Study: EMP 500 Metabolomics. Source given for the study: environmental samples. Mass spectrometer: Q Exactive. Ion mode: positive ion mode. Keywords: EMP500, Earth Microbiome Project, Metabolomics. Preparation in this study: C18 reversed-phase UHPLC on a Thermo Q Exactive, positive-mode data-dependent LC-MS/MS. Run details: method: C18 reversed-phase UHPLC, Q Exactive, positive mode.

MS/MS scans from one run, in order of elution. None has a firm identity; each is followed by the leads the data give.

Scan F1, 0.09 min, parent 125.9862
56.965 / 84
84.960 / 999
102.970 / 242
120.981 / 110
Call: Likely calcium adduct ion: CaC3H4NO2+. Confidence 0.65.

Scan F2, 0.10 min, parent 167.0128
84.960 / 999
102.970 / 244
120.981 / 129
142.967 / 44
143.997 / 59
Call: Reads as inorganic or metal-containing ion. Confidence 0.80.

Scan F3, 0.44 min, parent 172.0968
72.045 / 41 <C3H6NO+>
72.081 / 189 <C4H10N+>
112.076 / 57 <C6H10NO+ loss of C2H4O2>
113.107 / 48
114.091 / 999 <C6H12NO+ loss of C2H2O2>
130.086 / 49 <C6H12NO2+ loss of C2H2O>
131.118 / 543
Call: Likely formula C8H13NO3 ([M+H]+, ion C8H14NO3+). Confidence 0.82.

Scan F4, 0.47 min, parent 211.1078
70.065 / 100 <C4H8N+>
110.060 / 72 <C6H8NO+>
121.065 / 490 <C8H9O+ loss of C2H6N2O2>
134.060 / 150 <C8H8NO+ loss of C2H7NO2>
140.071 / 83 <C7H10NO2+ loss of C3H5NO>
151.086 / 62 <C8H11N2O+ loss of C2H4O2>
152.071 / 999 <C8H10NO2+ loss of C2H5NO>
164.070 / 95 <C9H10NO2+ loss of CH5NO>
167.154 / 116
170.996 / 172
189.007 / 729
193.097 / 93 <C10H13N2O2+ loss of H2O>
207.018 / 299
211.108 / 819 <C10H15N2O3+ precursor>
Call: The ion is C10H15N2O3+. This scan alone may not settle the call. Confidence 0.95.

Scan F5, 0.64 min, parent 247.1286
70.065 / 160 <C4H8N+>
86.097 / 999 <C5H12N+>
88.039 / 607 <C3H6NO2+>
104.053 / 151
115.087 / 198 <C5H11N2O+>
116.071 / 235 <C5H10NO2+>
132.102 / 840 <C6H14NO2+>
141.102 / 311 <C7H13N2O+>
159.077 / 314 <C6H11N2O3+ loss of C4H8O2>
166.086 / 330 <C9H12NO2+ loss of CH7NO3>
187.108 / 212 <C8H15N2O3+ loss of C2H4O2>
201.123 / 653 <C9H17N2O3+ loss of CH2O2>
212.092 / 277 <C10H14NO4+ loss of H2O + NH3>
229.118 / 188 <C10H17N2O4+ loss of H2O>
Call: Likely formula C10H18N2O5 ([M+H]+, ion C10H19N2O5+). Class: Carboxylic acids and derivatives. Confidence 0.96.
Candidates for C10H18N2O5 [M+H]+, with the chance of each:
  aspartylleucine, CC(C)CC(NC(=O)C(N)CC(=O)O)C(=O)O 30%
  Asp-Ile, CCC(C)C(NC(=O)C(N)CC(=O)O)C(=O)O 23%
  something else 47%

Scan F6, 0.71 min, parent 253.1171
84.081 / 299 <C5H10N+>
101.060 / 209 <C5H9O2+>
112.076 / 488 <C6H10NO+>
134.060 / 188 <C8H8NO+>
137.046 / 241
140.034 / 559 <C6H6NO3+>
140.071 / 156 <C7H10NO2+>
146.060 / 136 <C9H8NO+>
148.112 / 180 <C10H14N+>
183.074 / 179
210.014 / 131
228.025 / 130
234.112 / 407
253.118 / 999 <C12H17N2O4+ precursor>
Call: [M+H]+ of C12H16N2O4; probably Ser-phe, NC(CO)C(=O)NC(Cc1ccccc1)C(=O)O or a near isomer. This scan alone may not settle the call. Confidence 0.77.
Candidates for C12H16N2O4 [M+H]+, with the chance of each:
  Ser-phe, NC(CO)C(=O)NC(Cc1ccccc1)C(=O)O 77%
  something else 23%

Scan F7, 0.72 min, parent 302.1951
62.060 / 66 <C2H8NO+>
72.081 / 40 <C4H10N+>
81.070 / 70 <C6H9+>
86.097 / 75 <C5H12N+>
102.091 / 999 <C5H12NO+>
123.117 / 278 <C9H15+>
185.165 / 43
219.969 / 58
302.196 / 554 <C15H28NO5+ precursor>
Call: Tentatively CC1(C)CC(OC(=O)CCC(=O)O)CC(C)(C)N1CCO (C15H27NO5, [M+H]+). Confidence 0.64.
Candidates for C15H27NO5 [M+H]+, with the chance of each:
  CC1(C)CC(OC(=O)CCC(=O)O)CC(C)(C)N1CCO 64%
  CC1(C)CC(O)CC(C)(C)N1CCOC(=O)CCC(=O)O 5%
  CCON1C(C)(C)CC(OC(=O)CCC(=O)O)CC1(C)C 4%
  CC(O)N1C(C)(C)CC(OC(=O)CCC(=O)O)CC1(C)C 3%
  something else 24%

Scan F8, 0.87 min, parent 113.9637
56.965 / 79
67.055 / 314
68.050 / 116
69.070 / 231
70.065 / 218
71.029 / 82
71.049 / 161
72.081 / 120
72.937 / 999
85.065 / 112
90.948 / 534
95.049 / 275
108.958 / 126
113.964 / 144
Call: Likely iron adduct ion: FeC2H4NO+. Confidence 0.97.

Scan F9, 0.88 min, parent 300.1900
70.065 / 682 <C4H8N+>
86.097 / 271 <C5H12N+>
116.071 / 170 <C5H10NO2+>
128.071 / 119 <C6H10NO2+>
183.149 / 96 <C10H19N2O+>
187.108 / 999 <C8H15N2O3+>
211.144 / 96 <C11H19N2O2+ loss of C3H7NO2>
300.192 / 121 <C14H26N3O4+ precursor>
Call: Likely formula C14H25N3O4 ([M+H]+, ion C14H26N3O4+). Confidence 0.99.
Candidates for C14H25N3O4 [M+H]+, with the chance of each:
  Ile-Pro-Ala, CCC(C)C(N)C(=O)N1CCCC1C(=O)NC(C)C(=O)O 16%
  Leu-Pro-Ala, CC(C)CC(N)C(=O)N1CCCC1C(=O)NC(C)C(=O)O 11%
  something else 73%

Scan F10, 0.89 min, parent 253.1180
60.045 / 391 <C2H6NO+>
70.065 / 72 <C4H8N+>
84.081 / 120 <C5H10N+>
120.081 / 559 <C8H10N+>
132.081 / 999 <C9H10N+>
136.076 / 96 <C8H10NO+>
140.068 / 63
146.060 / 58 <C9H8NO+>
166.086 / 666 <C9H12NO2+ loss of C3H5NO2>
178.086 / 549 <C10H12NO2+ loss of C2H5NO2>
206.118 / 66
207.112 / 160 <C11H15N2O2+ loss of CH2O2>
235.108 / 72 <C12H15N2O3+ loss of H2O>
253.118 / 218 <C12H17N2O4+ precursor>
Call: [M+H]+ of C12H16N2O4; probably Ser-phe, NC(CO)C(=O)NC(Cc1ccccc1)C(=O)O or a near isomer. Class: Carboxylic acids and derivatives. Confidence 0.79.
Candidates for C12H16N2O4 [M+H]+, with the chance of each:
  Ser-phe, NC(CO)C(=O)NC(Cc1ccccc1)C(=O)O 32%
  NC(CNC(Cc1ccccc1)C(=O)O)C(=O)O 8%
  something else 60%

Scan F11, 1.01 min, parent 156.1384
56.050 / 145 <C3H6N+>
69.070 / 272 <C5H9+ loss of C4H9NO>
70.065 / 168 <C4H8N+ loss of C5H10O>
86.060 / 147 <C4H8NO+ loss of C5H10>
86.096 / 202 <C5H12N+ loss of C4H6O>
95.086 / 141 <C7H11+ loss of C2H7NO>
97.065 / 242 <C6H9O+ loss of C3H9N>
110.071 / 218
112.112 / 384 <C7H14N+ loss of C2H4O>
114.091 / 976 <C6H12NO+ loss of C3H6>
115.095 / 150
128.143 / 999 <C8H18N+ loss of CO>
138.091 / 151
156.138 / 468 <C9H18NO+ precursor>
Call: Likely formula C9H17NO ([M+H]+, ion C9H18NO+). Confidence 0.86.

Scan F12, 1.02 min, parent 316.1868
60.045 / 108 <C2H6NO+>
70.065 / 999 <C4H8N+>
72.081 / 45 <C4H10N+>
86.097 / 191 <C5H12N+>
116.071 / 58 <C5H10NO2+>
132.102 / 68 <C6H14NO2+>
157.097 / 576 <C7H13N2O2+>
185.092 / 417 <C8H13N2O3+>
229.155 / 666 <C11H21N2O3+ loss of C3H5NO2>
230.158 / 41
316.187 / 162 <C14H26N3O5+ precursor>
Call: Tentatively Ser-Pro-Ile, CCC(C)C(NC(=O)C1CCCN1C(=O)C(N)CO)C(=O)O or a related isomer (C14H25N3O5, [M+H]+). Confidence 0.56.
Candidates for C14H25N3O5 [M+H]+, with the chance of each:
  Ser-Pro-Ile, CCC(C)C(NC(=O)C1CCCN1C(=O)C(N)CO)C(=O)O 56%
  Ser-Pro-Leu, CC(C)CC(NC(=O)C1CCCN1C(=O)C(N)CO)C(=O)O 10%
  something else 34%

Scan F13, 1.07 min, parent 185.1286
70.065 / 290 <C4H8N+>
71.050 / 101 <C4H7O+>
72.081 / 72 <C4H10N+>
84.960 / 303
102.970 / 71
115.087 / 999 <C5H11N2O+ loss of C4H6O>
116.972 / 93
117.980 / 172
122.097 / 104 <C8H12N+ loss of CH5NO2>
139.123 / 618 <C8H15N2+ loss of CH2O2>
140.108 / 88 <C8H14NO+ loss of CH3NO>
142.123 / 69 <C8H16NO+ loss of HNCO>
167.118 / 77 <C9H15N2O+ loss of H2O>
185.129 / 756 <C9H17N2O2+ precursor>
Call: Likely formula C9H16N2O2 ([M+H]+, ion C9H17N2O2+). Class: Carboxylic acids and derivatives. Confidence 0.80.
Candidates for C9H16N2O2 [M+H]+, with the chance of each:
  N-(2-oxopiperidin-3-yl)butanamide, CCCC(=O)NC1CCCNC1=O 17%
  something else 83%

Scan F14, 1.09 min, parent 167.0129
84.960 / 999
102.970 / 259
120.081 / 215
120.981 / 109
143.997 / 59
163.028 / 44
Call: Likely calcium adduct ion: CaC5H7N2O2+. Confidence 0.86.

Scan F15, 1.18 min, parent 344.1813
70.065 / 999 <C4H8N+>
72.081 / 177 <C4H10N+>
86.096 / 308 <C5H12N+>
88.039 / 90 <C3H6NO2+>
130.065 / 115 <C9H8N+>
132.102 / 92 <C6H14NO2+>
155.081 / 99 <C7H11N2O2+>
185.092 / 569 <C8H13N2O3+>
213.087 / 263 <C9H13N2O4+>
229.155 / 444 <C11H21N2O3+>
239.139 / 89 <C12H19N2O3+>
284.138 / 241
285.142 / 89
309.144 / 109 <C15H21N2O5+ loss of H2O + NH3>
Call: Tentatively Asp-Pro-Ile, CCC(C)C(NC(=O)C1CCCN1C(=O)C(N)CC(=O)O)C(=O)O or a related isomer (C15H25N3O6, [M+H]+). Confidence 0.52.
Candidates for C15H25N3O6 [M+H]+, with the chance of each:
  Asp-Pro-Ile, CCC(C)C(NC(=O)C1CCCN1C(=O)C(N)CC(=O)O)C(=O)O 24%
  Asp-Pro-Leu, CC(C)CC(NC(=O)C1CCCN1C(=O)C(N)CC(=O)O)C(=O)O 16%
  something else 60%

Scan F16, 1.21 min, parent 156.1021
57.070 / 118 <C4H9+ loss of C4H5NO2>
58.066 / 73 <C3H8N+ loss of C5H6O2>
69.034 / 140 <C4H5O+ loss of C4H9NO>
69.070 / 75 <C5H9+ loss of C3H5NO2>
71.049 / 67 <C4H7O+ loss of C4H7NO>
86.060 / 999 <C4H8NO+ loss of C4H6O>
86.097 / 101 <C5H12N+ loss of C3H2O2>
95.086 / 68 <C7H11+ loss of CH3NO2>
97.065 / 64 <C6H9O+ loss of C2H5NO>
112.112 / 143 <C7H14N+ loss of CO2>
113.964 / 57
128.143 / 263
138.091 / 77 <C8H12NO+ loss of H2O>
156.102 / 147 <C8H14NO2+ precursor>
Call: Likely formula C8H13NO2 ([M+H]+, ion C8H14NO2+). Confidence 0.82.
Candidates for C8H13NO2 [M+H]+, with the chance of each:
  N-(2-methylprop-2-enoyl)butanamide, C=C(C)C(=O)NC(=O)CCC 44%
  1-butanoylpyrrolidin-2-one, CCCC(=O)N1CCCC1=O 6%
  something else 50%

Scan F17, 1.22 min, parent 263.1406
70.065 / 999 <C4H8N+>
86.097 / 619 <C5H12N+>
150.058 / 109 <C5H12NO2S+>
263.139 / 193 <C11H23N2O3S+ precursor>
Call: Likely formula C11H22N2O3S ([M+H]+, ion C11H23N2O3S+). Class: Carboxylic acids and derivatives. Confidence 0.93.
Candidates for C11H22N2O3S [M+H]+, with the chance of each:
  Leu-met, CSCCC(NC(=O)C(N)CC(C)C)C(=O)O 17%
  H-Ile-Met-OH, CCC(C)C(N)C(=O)NC(CCSC)C(=O)O 7%
  something else 76%

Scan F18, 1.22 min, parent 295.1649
86.097 / 999 <C5H12N+>
136.076 / 83 <C8H10NO+>
146.060 / 56 <C9H8NO+>
165.055 / 62 <C9H9O3+>
174.055 / 372
182.081 / 127 <C9H12NO3+>
295.164 / 80 <C15H23N2O4+ precursor>
Call: Tentatively H-Leu-Tyr-OH, CC(C)CC(N)C(=O)NC(Cc1ccc(O)cc1)C(=O)O or a related isomer (C15H22N2O4, [M+H]+). Class: Carboxylic acids and derivatives. Confidence 0.62.
Candidates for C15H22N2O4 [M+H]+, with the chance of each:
  H-Leu-Tyr-OH, CC(C)CC(N)C(=O)NC(Cc1ccc(O)cc1)C(=O)O 62%
  Ile-Tyr, CCC(C)C(N)C(=O)NC(Cc1ccc(O)cc1)C(=O)O 11%
  something else 27%

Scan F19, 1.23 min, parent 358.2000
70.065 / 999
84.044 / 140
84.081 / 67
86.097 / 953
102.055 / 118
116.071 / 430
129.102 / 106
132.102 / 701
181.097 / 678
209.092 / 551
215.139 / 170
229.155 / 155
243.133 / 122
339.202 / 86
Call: Low-mass fragments fit 132.102 C6H14NO2+, 129.102 C6H13N2O+, 116.071 C5H10NO2+, 102.055 C4H8NO2+, 86.097 C5H12N+, 84.081 C5H10N+, 84.044 C4H6NO+, 70.065 C4H8N+. Possible markers: 86.097 (leucine or isoleucine immonium), 70.065 (proline immonium).

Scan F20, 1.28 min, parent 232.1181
70.065 / 230 <C4H8N+>
72.081 / 292 <C4H10N+>
74.060 / 80 <C3H8NO+>
86.097 / 289 <C5H12N+>
98.060 / 297 <C5H8NO+>
100.076 / 83 <C5H10NO+>
116.071 / 303 <C5H10NO2+>
118.086 / 120 <C5H12NO2+>
144.066 / 999 <C6H10NO3+ loss of C4H8O2>
162.076 / 298 <C6H12NO4+ loss of C4H6O>
170.118 / 75 <C9H16NO2+ loss of CH2O3>
186.113 / 80 <C9H16NO3+ loss of CH2O2>
188.071 / 123
214.144 / 183
Call: Tentatively aminoadipic-acid-C4:0, CCCC(=O)NC(CCCC(=O)O)C(=O)O (C10H17NO5, [M+H]+). Class: Carboxylic acids and derivatives. Confidence 0.55.
Candidates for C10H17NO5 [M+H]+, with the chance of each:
  aminoadipic-acid-C4:0, CCCC(=O)NC(CCCC(=O)O)C(=O)O 55%
  2-(2-methylpropanoylamino)hexanedioic acid, CC(C)C(=O)NC(CCCC(=O)O)C(=O)O (in silico) 8%
  something else 37%

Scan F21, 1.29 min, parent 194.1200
56.965 / 19
58.066 / 151 <C3H8N+>
89.060 / 60
100.076 / 20 <C5H10NO+ loss of C6H6O>
107.049 / 27 <C7H7O+ loss of C4H9NO>
135.044 / 483 <C8H7O2+ loss of C3H9N>
141.026 / 39
141.970 / 20
150.031 / 43
170.973 / 32
194.118 / 999 <C11H16NO2+ precursor>
Call: Likely formula C11H15NO2 ([M+H]+, ion C11H16NO2+). Confidence 0.82.
Candidates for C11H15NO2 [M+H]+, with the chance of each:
  Butyl 4-aminobenzoate, CCCCOC(=O)c1ccc(N)cc1 20%
  pentyl pyridine-4-carboxylate, CCCCCOC(=O)c1ccncc1 4%
  something else 76%

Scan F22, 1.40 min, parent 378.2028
70.065 / 170 <C4H8N+>
72.081 / 595 <C4H10N+>
116.071 / 961 <C5H10NO2+>
136.076 / 999 <C8H10NO+>
235.144 / 566 <C13H19N2O2+>
263.139 / 141 <C14H19N2O3+>
279.134 / 56 <C14H19N2O4+ loss of C5H9NO>
Call: Tentatively Tyr-Val-Pro, CC(C)C(NC(=O)C(N)Cc1ccc(O)cc1)C(=O)N1CCCC1C(=O)O or a related isomer (C19H27N3O5, [M+H]+). Class: Carboxylic acids and derivatives. Confidence 0.52.
Candidates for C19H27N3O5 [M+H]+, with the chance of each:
  Val-Tyr-Pro, CC(C)C(N)C(=O)NC(Cc1ccc(O)cc1)C(=O)N1CCCC1C(=O)O 27%
  Tyr-Val-Pro, CC(C)C(NC(=O)C(N)Cc1ccc(O)cc1)C(=O)N1CCCC1C(=O)O 20%
  something else 53%

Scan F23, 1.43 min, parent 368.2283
70.065 / 292 <C4H8N+>
72.081 / 257 <C4H10N+>
86.097 / 209 <C5H12N+>
87.044 / 331 <C4H7O2+>
110.071 / 999 <C5H8N3+>
111.044 / 238 <C6H7O2+>
120.081 / 275 <C8H10N+>
130.086 / 190 <C6H12NO2+>
209.140 / 335 <C10H17N4O+>
223.155 / 175 <C11H19N4O+>
237.135 / 277 <C11H17N4O2+>
251.150 / 209 <C12H19N4O2+>
323.170 / 875
368.224 / 281
Call: Tentatively CC(C)CC(N)C(=O)NC(Cc1cnc[nH]1)C(=O)NC(C(=O)O)C(C)C or a related isomer (C17H29N5O4, [M+H]+). Confidence 0.51.

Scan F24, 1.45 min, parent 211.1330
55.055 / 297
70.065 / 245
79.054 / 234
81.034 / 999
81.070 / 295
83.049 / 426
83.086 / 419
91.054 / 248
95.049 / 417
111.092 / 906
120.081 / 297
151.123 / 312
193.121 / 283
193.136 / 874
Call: Low-mass fragments fit 151.123 C9H15N2+, 95.049 C6H7O+, 91.054 C7H7+, 83.086 C6H11+, 83.049 C5H7O+, 81.070 C6H9+, 81.034 C5H5O+, 79.054 C6H7+, 55.055 C4H7+. Possible markers: 91.054 (benzyl or tropylium).

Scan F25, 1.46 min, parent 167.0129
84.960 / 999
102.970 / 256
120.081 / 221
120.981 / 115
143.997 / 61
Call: Likely calcium adduct ion: CaC5H7N2O2+. Confidence 0.86.

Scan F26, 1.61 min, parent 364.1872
70.065 / 999 <C4H8N+>
116.071 / 354 <C5H10NO2+>
120.081 / 452 <C8H10N+>
176.107 / 141 <C11H14NO+>
199.108 / 67 <C9H15N2O3+>
217.118 / 675 <C9H17N2O4+>
217.135 / 111 <C13H17N2O+>
221.129 / 99 <C12H17N2O2+>
245.129 / 126 <C14H17N2O2+>
249.123 / 55 <C13H17N2O3+>
346.176 / 49 <C18H24N3O4+ loss of H2O>
364.187 / 115 <C18H26N3O5+ precursor>
Call: Ion formula probably C18H26N3O5+. Confidence 0.50.

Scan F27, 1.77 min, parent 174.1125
86.096 / 999 <C5H12N+ loss of C3H4O3>
128.107 / 469 <C7H14NO+ loss of CH2O2>
132.102 / 170 <C6H14NO2+ loss of C2H2O>
Call: Tentatively N-acetyl-l-leucine, CC(=O)NC(CC(C)C)C(=O)O or a related isomer (C8H15NO3, [M+H]+). Class: Carboxylic acids and derivatives. Confidence 0.64.
Candidates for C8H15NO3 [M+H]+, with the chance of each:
  N-acetyl-l-leucine, CC(=O)NC(CC(C)C)C(=O)O 64%
  N-Acetyl-allo-isoleucine, CCC(C)C(NC(C)=O)C(=O)O 6%
  N-acetyl-d-norleucine, CCCCC(NC(C)=O)C(=O)O 6%
  something else 24%

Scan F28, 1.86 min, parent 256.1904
70.065 / 158 <C4H8N+>
86.097 / 80 <C5H12N+>
95.060 / 68
98.060 / 99 <C5H8NO+>
156.081 / 108
157.109 / 103
169.134 / 68
198.149 / 241 <C11H20NO2+ loss of C3H6O>
219.150 / 110
224.165 / 999 <C13H22NO2+ loss of CH4O>
228.182 / 209
237.160 / 371
238.162 / 139
256.192 / 833 <C14H26NO3+ precursor>
Call: Likely formula C14H25NO3 ([M+H]+, ion C14H26NO3+). Confidence 0.78.

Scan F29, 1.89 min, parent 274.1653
70.065 / 999 <C4H8N+>
81.070 / 131 <C6H9+>
84.045 / 156 <C4H6NO+>
88.039 / 122 <C3H6NO2+>
102.055 / 384 <C4H8NO2+>
114.055 / 186 <C5H8NO2+>
115.087 / 181
140.107 / 238 <C8H14NO+>
142.050 / 107 <C6H8NO3+>
159.077 / 251
160.061 / 170 <C6H10NO4+>
185.129 / 109
203.139 / 185
256.191 / 185
Call: Likely formula C13H23NO5 ([M+H]+, ion C13H24NO5+). This scan alone may not settle the call. Confidence 0.77.
